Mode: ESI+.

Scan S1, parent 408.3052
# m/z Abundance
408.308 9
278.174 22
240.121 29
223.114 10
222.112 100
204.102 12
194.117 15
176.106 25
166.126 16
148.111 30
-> C24H42NO4+; most likely C24H41NO4 as [M+H]+. No structure assigned. (p = 0.84). It comes off at 10.2 min.
Peak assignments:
  m/z 408.308 C24H42NO4+ (precursor)
  m/z 278.174 C16H24NO3+
  m/z 240.121 C12H18NO4+
  m/z 222.112 C12H16NO3+
  m/z 204.102 C12H14NO2+
  m/z 194.117 C11H16NO2+
  m/z 176.106 C11H14NO+
  m/z 148.111 C10H14N+

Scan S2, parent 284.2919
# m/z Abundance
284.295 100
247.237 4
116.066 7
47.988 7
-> Tentative composition C18H38NO+. It comes off at 10.5 min.

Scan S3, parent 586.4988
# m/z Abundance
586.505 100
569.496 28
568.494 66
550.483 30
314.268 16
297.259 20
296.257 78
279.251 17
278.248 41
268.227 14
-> Tentative composition C34H68NO6+. (p = 0.53). It comes off at 11.6 min.
Peak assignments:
  m/z 568.494 C34H66NO5+ (loss of H2O)
  m/z 550.483 C34H64NO4+ (loss of 2 H2O)
  m/z 314.268 C18H36NO3+
  m/z 296.257 C18H34NO2+
  m/z 278.248 C18H32NO+
  m/z 268.227 C16H30NO2+

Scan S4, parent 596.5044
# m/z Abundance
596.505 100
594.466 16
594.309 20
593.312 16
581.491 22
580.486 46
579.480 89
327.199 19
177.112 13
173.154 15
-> Tentative composition C32H70NO8+. A better scan would help confirm this. It comes off at 11.6 min.

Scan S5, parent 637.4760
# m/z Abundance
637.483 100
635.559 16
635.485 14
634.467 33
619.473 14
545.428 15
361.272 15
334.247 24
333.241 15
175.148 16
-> Tentative composition C39H66NaO5+. Another ion of the same compound would help confirm this. (p = 0.55). It comes off at 12.0 min.
Peak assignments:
  m/z 637.483 C39H66NaO5+ (precursor)
  m/z 619.473 C39H64NaO4+ (loss of H2O)
  m/z 545.428 C36H58NaO2+ (loss of C3H8O3)
  m/z 175.148 C13H19+

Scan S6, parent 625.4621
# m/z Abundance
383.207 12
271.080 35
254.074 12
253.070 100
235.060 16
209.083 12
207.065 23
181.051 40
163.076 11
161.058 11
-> Tentative composition C36H65O8+. (p = 0.59). It comes off at 12.3 min.
Peak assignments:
  m/z 383.207 C20H31O7+
  m/z 271.080 C12H15O7+
  m/z 253.070 C12H13O6+
  m/z 235.060 C12H11O5+
  m/z 209.083 C11H13O4+
  m/z 207.065 C11H11O4+
  m/z 181.051 C9H9O4+
  m/z 163.076 C10H11O2+
  m/z 161.058 C10H9O2+

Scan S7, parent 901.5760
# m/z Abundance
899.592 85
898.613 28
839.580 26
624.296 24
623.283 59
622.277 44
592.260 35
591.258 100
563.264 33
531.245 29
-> Tentative composition C56H77N4O6+. A better scan would help confirm this. (p = 0.68). It comes off at 12.4 min.
Peak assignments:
  m/z 623.283 C36H39N4O6+
  m/z 591.258 C35H35N4O5+
  m/z 563.264 C34H35N4O4+
Ranked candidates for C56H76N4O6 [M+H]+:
  0.12 C=CC1=C(C)C2=NC1=CC1=NC(=CC3=C(C)C4=C(O)C(OC)(C(=O)OC)C(=C5NC(=C2)C(C)C5CCC(=O)OCC=C(C)CCCC(C)CCCC(C)CCCC(C)C)C4=N3)C(CC)=C1C
  0.88 none of these

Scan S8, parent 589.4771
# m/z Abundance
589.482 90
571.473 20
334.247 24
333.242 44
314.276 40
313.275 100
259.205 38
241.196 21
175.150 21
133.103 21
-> Tentative composition C37H65O5+. It comes off at 12.6 min.
Peak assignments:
  m/z 589.482 C37H65O5+ (precursor)
  m/z 571.473 C37H63O4+ (loss of H2O)
  m/z 333.242 C21H33O3+
  m/z 313.275 C19H37O3+
  m/z 259.205 C18H27O+
  m/z 241.196 C18H25+
  m/z 175.150 C13H19+

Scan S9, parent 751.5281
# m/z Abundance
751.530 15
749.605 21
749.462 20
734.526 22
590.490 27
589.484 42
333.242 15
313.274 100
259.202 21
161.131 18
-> A weak lead: PA 40:5, C43H75O8P, [M+H]+. (p = 0.58). It comes off at 12.6 min.
Peak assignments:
  m/z 751.530 C43H76O8P+ (precursor)
  m/z 333.242 C21H33O3+
  m/z 313.274 C19H37O3+
  m/z 161.131 C12H17+

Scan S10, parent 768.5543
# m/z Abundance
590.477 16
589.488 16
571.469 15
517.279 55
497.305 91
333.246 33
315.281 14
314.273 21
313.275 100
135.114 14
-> Tentative composition C43H79NO8P+. (p = 0.74). It comes off at 12.7 min.
Peak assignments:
  m/z 313.275 C19H37O3+

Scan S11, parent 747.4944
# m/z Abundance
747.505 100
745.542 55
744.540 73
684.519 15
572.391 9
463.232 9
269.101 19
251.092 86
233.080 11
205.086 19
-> Tentative composition C41H72NaO10+. (p = 0.63). It comes off at 13.0 min.
Peak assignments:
  m/z 747.505 C41H72NaO10+ (precursor)
  m/z 463.232 C23H36NaO8+
  m/z 205.086 C12H13O3+

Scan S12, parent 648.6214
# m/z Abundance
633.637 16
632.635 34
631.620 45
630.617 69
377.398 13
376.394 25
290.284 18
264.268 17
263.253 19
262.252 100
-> Probably Cer 42:2;O2, C42H81NO3, as [M+H]+. (p = 0.74). It comes off at 13.2 min.
Peak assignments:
  m/z 630.617 C42H80NO2+ (loss of H2O)
  m/z 376.394 C26H50N+
  m/z 290.284 C20H36N+
  m/z 264.268 C18H34N+
  m/z 262.252 C18H32N+

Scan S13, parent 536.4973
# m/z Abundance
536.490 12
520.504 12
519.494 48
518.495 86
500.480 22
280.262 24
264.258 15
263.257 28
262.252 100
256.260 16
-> Probably Cer 34:2;O2, C34H65NO3, as [M+H]+. (p = 0.74). It comes off at 13.4 min.
Peak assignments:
  m/z 518.495 C34H64NO2+ (loss of H2O)
  m/z 500.480 C34H62NO+ (loss of 2 H2O)
  m/z 280.262 C18H34NO+
  m/z 262.252 C18H32N+

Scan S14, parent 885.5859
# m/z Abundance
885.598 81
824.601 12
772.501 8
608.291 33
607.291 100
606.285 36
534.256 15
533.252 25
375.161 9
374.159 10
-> Tentative composition C56H77N4O5+. (p = 0.74). It comes off at 13.9 min.
Peak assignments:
  m/z 885.598 C56H77N4O5+ (precursor)
  m/z 607.291 C36H39N4O5+
  m/z 533.252 C33H33N4O3+
Ranked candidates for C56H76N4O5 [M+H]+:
  0.50 C=CC1=C(C)C2=NC1=CC1=NC(=CC3=C(C)C4=C(O)C(CC(=O)OC)C(=C5NC(=C2)C(C)C5CCC(=O)OCC=C(C)CCCC(C)CCCC(C)CCCC(C)C)C4=N3)C(CC)=C1C
  0.50 none of these

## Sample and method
Species: Cyanobacteria
Acquired on: maXis
Preparation in this study: Crude extracts of field-collected cyanobacteria analysed by LC-MS/MS on a Bruker maXis instrument.
Material: field-collected marine cyanobacteria crude extract
Method: maXis LC-MS/MS
Title: Marine Cyanobacteria of Panamanian and Red Sea Origin
Keywords: cyanobacteria
